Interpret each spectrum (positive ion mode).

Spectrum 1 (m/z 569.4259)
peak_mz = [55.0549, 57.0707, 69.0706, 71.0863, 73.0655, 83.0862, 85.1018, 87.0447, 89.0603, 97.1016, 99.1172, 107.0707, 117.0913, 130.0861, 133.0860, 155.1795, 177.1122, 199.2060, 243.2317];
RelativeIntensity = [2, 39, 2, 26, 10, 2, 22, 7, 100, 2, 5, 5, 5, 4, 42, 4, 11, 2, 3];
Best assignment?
Assigned ions: 177.1122 C8H17O4+, 133.0860 C6H13O3+, 89.0603 C4H9O2+, 85.1018 C6H13+, 71.0863 C5H11+, 57.0707 C4H9+. Tentatively CCCCCCCCCCCOCCOCCOCCOCCOCCOCCOCCOCCOCCO or a related isomer (C29H60O10, [M+H]+). Class: Organooxygen compounds. Energy setting: 27.5.
Possible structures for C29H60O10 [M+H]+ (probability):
- CCCCCCCCCCCOCCOCCOCCOCCOCCOCCOCCOCCOCCO (53%)
- other (47%)

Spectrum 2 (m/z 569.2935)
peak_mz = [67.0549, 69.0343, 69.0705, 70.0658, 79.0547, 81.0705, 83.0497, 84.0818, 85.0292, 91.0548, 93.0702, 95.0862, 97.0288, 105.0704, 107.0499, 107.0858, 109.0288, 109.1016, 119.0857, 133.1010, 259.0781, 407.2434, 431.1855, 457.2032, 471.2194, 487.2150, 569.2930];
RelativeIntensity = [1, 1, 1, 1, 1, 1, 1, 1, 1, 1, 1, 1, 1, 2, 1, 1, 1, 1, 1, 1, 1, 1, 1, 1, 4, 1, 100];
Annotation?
Low-mass fragments fit 119.0857 C9H11+, 107.0858 C8H11+, 97.0288 C5H5O2+, 93.0702 C7H9+, 79.0547 C6H7+. Energy setting: 27.5.

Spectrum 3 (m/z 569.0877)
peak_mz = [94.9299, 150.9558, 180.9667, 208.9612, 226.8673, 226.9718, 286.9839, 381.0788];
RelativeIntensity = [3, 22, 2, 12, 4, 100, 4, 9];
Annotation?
Likely inorganic or metal-containing ion. Energy setting: 27.5.

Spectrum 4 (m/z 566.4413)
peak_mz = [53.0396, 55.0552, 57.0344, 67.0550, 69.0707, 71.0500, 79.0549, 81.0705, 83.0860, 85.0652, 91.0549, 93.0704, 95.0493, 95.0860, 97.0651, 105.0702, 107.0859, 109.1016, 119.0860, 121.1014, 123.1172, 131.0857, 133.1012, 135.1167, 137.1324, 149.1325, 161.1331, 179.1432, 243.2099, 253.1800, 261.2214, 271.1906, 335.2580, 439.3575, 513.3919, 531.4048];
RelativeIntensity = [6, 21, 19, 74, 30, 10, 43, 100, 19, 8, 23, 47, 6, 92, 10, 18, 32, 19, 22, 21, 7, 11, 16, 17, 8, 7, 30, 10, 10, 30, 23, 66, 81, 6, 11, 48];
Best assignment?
Neutral losses: H2O + NH3 to 531.4048. Main product ions: 335.2580 C21H35O3+, 95.0860 C7H11+, 81.0705 C6H9+, 67.0550 C5H7+. Tentative composition C33H60NO6+. Energy setting: 27.5.

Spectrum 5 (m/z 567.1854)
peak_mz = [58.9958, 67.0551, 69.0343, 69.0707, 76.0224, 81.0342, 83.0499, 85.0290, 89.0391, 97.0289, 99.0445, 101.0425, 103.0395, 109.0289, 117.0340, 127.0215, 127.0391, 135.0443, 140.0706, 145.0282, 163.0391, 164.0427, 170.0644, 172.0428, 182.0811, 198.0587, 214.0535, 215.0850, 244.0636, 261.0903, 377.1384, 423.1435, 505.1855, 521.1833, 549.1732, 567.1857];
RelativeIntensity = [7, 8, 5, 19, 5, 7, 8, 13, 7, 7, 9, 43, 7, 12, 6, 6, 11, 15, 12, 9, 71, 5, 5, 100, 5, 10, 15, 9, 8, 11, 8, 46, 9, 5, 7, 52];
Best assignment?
Low-mass fragments fit 140.0706 C7H10NO2+, 127.0391 C6H7O3+, 109.0289 C6H5O2+, 99.0445 C5H7O2+, 97.0289 C5H5O2+. Ranked ion formulas (unconfirmed): C22H35N2O13S+, score 0.24. Energy setting: 27.5.

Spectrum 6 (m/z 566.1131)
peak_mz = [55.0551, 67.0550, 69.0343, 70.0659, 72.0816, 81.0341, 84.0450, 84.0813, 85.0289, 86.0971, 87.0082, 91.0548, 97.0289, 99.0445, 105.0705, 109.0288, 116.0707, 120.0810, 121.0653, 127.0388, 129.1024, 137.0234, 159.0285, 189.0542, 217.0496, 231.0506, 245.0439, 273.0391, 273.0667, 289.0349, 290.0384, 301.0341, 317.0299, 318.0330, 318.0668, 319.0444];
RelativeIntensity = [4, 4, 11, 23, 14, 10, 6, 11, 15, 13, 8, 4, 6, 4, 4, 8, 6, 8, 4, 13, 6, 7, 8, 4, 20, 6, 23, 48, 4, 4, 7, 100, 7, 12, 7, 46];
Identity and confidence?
Low-mass fragments fit 127.0388 C6H7O3+, 120.0810 C8H10N+, 87.0082 C3H3O3+, 85.0289 C4H5O2+, 84.0813 C5H10N+. Ranked ion formulas (unconfirmed): C24H29BrN3O8+, score 0.08. Energy setting: 27.5.

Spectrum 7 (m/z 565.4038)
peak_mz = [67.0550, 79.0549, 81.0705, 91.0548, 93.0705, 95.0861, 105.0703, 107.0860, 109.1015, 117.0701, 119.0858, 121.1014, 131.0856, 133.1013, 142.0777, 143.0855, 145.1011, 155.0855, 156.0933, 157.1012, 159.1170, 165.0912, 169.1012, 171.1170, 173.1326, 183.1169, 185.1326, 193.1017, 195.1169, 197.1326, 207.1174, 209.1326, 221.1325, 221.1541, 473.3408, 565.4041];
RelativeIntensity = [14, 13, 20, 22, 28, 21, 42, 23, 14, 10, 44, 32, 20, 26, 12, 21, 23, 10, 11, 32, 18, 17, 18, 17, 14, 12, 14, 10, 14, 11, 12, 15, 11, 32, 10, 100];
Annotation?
Assigned ions: 121.1014 C9H13+, 119.0858 C9H11+, 105.0703 C8H9+. Tentatively CC(C#CC1=C(C)CC(O)CC1(C)C)=CC=CC(C)=CC=CC=C(C)C=CC=C(C)C#CC1C(C)=CC(O)CC1(C)C or a related isomer (C40H52O2, [M+H]+). Class: Prenol lipids. Energy setting: 27.5.
Possible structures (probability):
- violaxanthin, CC(C=CC=C(C)C=CC12OC1(C)CC(O)CC2(C)C)=CC=CC=C(C)C=CC=C(C)C=CC12OC1(C)CC(O)CC2(C)C as [M+H-2H2O]+ (5%)
- CC(C#CC1=C(C)CC(O)CC1(C)C)=CC=CC(C)=CC=CC=C(C)C=CC=C(C)C#CC1C(C)=CC(O)CC1(C)C as [M+H]+ (5%)
- other (90%)

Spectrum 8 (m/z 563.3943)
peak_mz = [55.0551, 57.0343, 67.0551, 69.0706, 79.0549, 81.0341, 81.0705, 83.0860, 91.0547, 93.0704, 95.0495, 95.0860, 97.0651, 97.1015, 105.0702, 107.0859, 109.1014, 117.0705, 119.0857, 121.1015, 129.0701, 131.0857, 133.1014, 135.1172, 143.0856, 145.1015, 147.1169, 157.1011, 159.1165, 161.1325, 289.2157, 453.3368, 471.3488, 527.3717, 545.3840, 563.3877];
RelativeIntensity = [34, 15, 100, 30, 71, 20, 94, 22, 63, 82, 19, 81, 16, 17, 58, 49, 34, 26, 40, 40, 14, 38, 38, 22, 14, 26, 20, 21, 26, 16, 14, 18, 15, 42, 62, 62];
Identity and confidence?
Neutral losses: H2O to 545.3840. Low-mass fragments fit 107.0859 C8H11+, 105.0702 C8H9+, 95.0860 C7H11+, 93.0704 C7H9+, 91.0547 C7H7+. Possible markers: 91.0547 (benzyl or tropylium). Energy setting: 27.5.

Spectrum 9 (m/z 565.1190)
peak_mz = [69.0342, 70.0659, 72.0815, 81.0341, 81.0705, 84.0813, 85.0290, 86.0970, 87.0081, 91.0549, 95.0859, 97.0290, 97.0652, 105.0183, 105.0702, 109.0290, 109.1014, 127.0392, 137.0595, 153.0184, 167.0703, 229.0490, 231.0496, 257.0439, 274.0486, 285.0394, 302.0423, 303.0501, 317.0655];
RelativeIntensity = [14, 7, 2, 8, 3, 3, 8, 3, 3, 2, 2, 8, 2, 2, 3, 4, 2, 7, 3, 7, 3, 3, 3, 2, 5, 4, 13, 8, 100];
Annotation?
Assigned ions: 317.0655 C16H13O7+, 85.0290 C4H5O2+, 69.0342 C4H5O+. Likely Isorhamnetin 3-(6''-malonylglucoside), COc1cc(-c2oc3cc(O)cc(O)c3c(=O)c2OC2OC(COC(=O)CC(=O)O)C(O)C(O)C2O)ccc1O or a close isomer (C25H24O15, [M+H]+). Class: Flavonoids. Energy setting: 27.5.
Possible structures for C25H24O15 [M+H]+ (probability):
- Isorhamnetin 3-(6''-malonylglucoside), COc1cc(-c2oc3cc(O)cc(O)c3c(=O)c2OC2OC(COC(=O)CC(=O)O)C(O)C(O)C2O)ccc1O (46%)
- other (54%)

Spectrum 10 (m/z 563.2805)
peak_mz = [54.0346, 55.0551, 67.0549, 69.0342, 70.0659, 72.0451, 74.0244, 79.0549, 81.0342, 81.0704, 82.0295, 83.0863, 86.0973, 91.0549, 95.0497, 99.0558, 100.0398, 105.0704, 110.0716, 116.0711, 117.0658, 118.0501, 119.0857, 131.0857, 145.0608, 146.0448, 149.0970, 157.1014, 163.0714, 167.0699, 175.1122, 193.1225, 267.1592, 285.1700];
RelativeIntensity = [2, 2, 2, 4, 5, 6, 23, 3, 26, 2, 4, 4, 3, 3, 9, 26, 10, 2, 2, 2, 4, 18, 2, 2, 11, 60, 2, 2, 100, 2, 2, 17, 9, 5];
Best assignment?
Low-mass fragments fit 146.0448 C5H8NO4+, 145.0608 C5H9N2O3+, 118.0501 C4H8NO3+, 100.0398 C4H6NO2+, 99.0558 C4H7N2O+. Energy setting: 27.5.

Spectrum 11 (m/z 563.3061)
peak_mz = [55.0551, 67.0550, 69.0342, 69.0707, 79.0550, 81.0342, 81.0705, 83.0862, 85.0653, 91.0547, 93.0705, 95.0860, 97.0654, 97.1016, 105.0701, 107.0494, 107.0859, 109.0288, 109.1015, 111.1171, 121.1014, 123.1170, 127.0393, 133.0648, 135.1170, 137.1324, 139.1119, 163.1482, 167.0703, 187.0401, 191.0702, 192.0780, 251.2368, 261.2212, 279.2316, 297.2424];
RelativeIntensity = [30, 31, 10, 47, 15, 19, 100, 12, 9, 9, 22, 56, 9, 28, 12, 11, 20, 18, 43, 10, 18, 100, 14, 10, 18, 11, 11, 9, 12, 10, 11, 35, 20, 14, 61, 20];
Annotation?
Fragments: 279.2316 C18H31O2+, 123.1170 C9H15+, 109.1015 C8H13+, 95.0860 C7H11+, 81.0705 C6H9+, 69.0707 C5H9+. Tentative composition C27H47O12+. Energy setting: 27.5.

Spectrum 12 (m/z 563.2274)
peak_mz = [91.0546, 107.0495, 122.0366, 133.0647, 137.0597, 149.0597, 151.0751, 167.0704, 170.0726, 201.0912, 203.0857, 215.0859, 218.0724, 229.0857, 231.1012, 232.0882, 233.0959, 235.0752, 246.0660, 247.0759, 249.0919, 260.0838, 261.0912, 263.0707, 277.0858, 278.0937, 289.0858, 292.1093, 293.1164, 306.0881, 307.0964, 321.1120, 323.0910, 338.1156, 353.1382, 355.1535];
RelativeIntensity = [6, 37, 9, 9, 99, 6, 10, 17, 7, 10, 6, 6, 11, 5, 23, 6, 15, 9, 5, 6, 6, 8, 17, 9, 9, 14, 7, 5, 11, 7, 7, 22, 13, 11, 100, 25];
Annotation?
Fragment formulas: 355.1535 C21H23O5+, 353.1382 C21H21O5+, 321.1120 C20H17O4+, 231.1012 C14H15O3+, 137.0597 C8H9O2+, 107.0495 C7H7O+. Tentative composition C32H35O9+. Energy setting: 27.5.

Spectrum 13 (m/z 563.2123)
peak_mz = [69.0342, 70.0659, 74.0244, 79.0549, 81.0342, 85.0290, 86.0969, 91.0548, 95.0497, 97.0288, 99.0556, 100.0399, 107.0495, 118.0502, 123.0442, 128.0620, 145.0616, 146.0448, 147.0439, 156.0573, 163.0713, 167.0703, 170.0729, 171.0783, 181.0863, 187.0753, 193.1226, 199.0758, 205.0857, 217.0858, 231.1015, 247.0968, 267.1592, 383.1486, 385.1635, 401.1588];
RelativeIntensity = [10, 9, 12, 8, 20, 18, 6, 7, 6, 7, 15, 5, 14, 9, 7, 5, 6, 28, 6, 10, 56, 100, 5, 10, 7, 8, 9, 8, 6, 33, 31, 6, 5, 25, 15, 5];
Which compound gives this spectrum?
Neutral losses: C6H12O6 to 383.1486. Peaks explained: 383.1486 C22H23O6+, 231.1015 C14H15O3+, 217.0858 C13H13O3+, 167.0703 C9H11O3+, 85.0290 C4H5O2+, 81.0342 C5H5O+. C28H35O12+; most likely C28H34O12 as [M+H]+. No structure assigned. Energy setting: 27.5.

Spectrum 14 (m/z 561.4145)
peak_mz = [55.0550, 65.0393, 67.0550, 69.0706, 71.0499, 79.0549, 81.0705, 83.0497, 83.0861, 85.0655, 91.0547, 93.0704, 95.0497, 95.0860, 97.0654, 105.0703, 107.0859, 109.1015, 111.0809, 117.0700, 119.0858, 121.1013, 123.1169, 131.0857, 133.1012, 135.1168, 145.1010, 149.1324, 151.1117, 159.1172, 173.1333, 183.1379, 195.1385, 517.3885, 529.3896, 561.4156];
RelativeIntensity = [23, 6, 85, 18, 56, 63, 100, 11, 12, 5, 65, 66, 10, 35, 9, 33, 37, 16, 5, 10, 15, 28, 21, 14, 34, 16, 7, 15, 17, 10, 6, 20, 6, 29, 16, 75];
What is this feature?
Neutral losses: CH4O to 529.3896. Assigned ions: 93.0704 C7H9+, 91.0547 C7H7+, 81.0705 C6H9+, 79.0549 C6H7+, 71.0499 C4H7O+, 67.0550 C5H7+. Tentative composition C34H57O6+. Energy setting: 27.5.

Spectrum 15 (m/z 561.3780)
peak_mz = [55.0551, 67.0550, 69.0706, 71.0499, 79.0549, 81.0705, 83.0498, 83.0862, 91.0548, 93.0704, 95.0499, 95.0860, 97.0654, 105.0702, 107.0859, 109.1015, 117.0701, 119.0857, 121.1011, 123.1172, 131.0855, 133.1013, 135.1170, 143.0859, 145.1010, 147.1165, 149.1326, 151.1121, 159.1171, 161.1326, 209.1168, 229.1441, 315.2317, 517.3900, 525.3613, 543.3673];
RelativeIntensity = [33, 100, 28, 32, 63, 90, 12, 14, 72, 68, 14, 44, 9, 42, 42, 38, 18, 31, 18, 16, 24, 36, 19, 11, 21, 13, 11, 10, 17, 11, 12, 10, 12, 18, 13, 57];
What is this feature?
Neutral losses: H2O to 543.3673, CO2 to 517.3900. Fragments: 91.0548 C7H7+, 81.0705 C6H9+, 67.0550 C5H7+. C33H53O7+; most likely C33H52O7 as [M+H]+. No structure assigned. Energy setting: 27.5.

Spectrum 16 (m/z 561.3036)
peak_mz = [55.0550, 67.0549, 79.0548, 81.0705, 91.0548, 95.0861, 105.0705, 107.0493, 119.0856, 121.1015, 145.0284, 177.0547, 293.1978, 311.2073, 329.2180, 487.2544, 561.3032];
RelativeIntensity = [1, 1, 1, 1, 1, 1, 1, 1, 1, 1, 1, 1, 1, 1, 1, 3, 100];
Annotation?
Low-mass fragments fit 121.1015 C9H13+, 119.0856 C9H11+, 107.0493 C7H7O+, 95.0861 C7H11+, 91.0548 C7H7+. Possible markers: 91.0548 (benzyl or tropylium). Energy setting: 27.5.

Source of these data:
Source given for the study: Hemerocallis fulva
Mass spectrometer: Q Exactive
Study: Reference metabolome of Hemerocallis fulva, several tissues, redundant spectra removed
